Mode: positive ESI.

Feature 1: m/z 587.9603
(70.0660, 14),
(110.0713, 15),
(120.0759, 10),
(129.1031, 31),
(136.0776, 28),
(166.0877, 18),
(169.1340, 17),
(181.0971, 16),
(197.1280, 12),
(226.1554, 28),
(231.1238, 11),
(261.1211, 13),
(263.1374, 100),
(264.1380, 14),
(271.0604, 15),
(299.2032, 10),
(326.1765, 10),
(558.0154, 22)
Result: Fragments with one fitting formula: 169.1340 C9H17N2O+, 129.1031 C6H13N2O+, 70.0660 C4H8N+. Formula: undetermined. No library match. Observed at 236 s.

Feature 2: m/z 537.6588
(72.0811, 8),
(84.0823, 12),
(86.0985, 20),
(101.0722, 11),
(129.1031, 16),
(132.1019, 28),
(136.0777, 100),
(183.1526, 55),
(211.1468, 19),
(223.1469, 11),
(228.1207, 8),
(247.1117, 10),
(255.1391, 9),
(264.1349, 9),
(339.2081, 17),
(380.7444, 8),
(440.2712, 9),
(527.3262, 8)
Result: Fragments with one fitting formula: 129.1031 C6H13N2O+, 72.0811 C4H10N+. Formula: undetermined. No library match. Observed at 258 s.

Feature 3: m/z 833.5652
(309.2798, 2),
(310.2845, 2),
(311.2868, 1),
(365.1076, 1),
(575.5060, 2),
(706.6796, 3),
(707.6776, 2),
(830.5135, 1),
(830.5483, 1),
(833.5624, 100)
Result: Best ion formula, uncertain: C42H82NaO14+. This ion alone may not settle the call. Observed at 535 s.

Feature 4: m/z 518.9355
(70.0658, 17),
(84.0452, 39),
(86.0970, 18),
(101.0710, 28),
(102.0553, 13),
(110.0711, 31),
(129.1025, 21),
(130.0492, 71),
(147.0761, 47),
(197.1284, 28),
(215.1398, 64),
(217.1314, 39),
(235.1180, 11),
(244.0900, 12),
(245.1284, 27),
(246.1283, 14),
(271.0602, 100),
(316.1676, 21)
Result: Fragments with one fitting formula: 147.0761 C5H11N2O3+, 130.0492 C5H8NO3+, 129.1025 C6H13N2O+, 102.0553 C4H8NO2+, 101.0710 C4H9N2O+, 86.0970 C5H12N+, 84.0452 C4H6NO+, 70.0658 C4H8N+. Formula: undetermined. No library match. Observed at 213 s.

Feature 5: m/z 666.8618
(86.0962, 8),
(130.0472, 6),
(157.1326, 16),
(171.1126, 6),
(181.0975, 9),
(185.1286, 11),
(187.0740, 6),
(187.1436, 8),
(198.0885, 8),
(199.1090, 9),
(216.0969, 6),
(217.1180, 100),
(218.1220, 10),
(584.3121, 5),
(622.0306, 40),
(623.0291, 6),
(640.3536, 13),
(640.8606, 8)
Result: Fragments with one fitting formula: 86.0962 C5H12N+. Formula: undetermined. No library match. Observed at 224 s.

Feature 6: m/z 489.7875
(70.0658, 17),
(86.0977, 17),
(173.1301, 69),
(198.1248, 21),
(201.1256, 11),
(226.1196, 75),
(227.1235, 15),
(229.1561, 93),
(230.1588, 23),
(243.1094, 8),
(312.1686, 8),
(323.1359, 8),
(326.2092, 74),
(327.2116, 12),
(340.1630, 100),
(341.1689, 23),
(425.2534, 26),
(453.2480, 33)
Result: Fragments with one fitting formula: 70.0658 C4H8N+. Formula: undetermined. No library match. Observed at 252 s.

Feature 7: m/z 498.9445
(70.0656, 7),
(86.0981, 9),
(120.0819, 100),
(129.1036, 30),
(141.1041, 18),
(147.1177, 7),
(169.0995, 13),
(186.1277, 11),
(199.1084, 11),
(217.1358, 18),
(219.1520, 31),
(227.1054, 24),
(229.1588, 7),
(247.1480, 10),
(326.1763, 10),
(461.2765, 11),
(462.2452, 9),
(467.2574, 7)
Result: Fragments with one fitting formula: 147.1177 C11H15+, 70.0656 C4H8N+. Formula: undetermined. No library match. Observed at 257 s.

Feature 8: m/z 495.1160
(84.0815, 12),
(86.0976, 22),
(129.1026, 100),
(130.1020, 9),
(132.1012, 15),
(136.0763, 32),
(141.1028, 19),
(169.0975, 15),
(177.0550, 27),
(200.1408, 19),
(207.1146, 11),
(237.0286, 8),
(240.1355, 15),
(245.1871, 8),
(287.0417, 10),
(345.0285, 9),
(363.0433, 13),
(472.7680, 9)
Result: Fragments with one fitting formula: 141.1028 C7H13N2O+, 136.0763 C8H10NO+, 129.1026 C6H13N2O+, 84.0815 C5H10N+. Formula: undetermined. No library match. Observed at 224 s.

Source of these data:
Source given for the study: food metagenome
Acquired on: maXis
Method: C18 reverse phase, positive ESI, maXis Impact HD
Material: food
Extract: ethanol-water
Study: GFOP - Food - Plate1-26;28
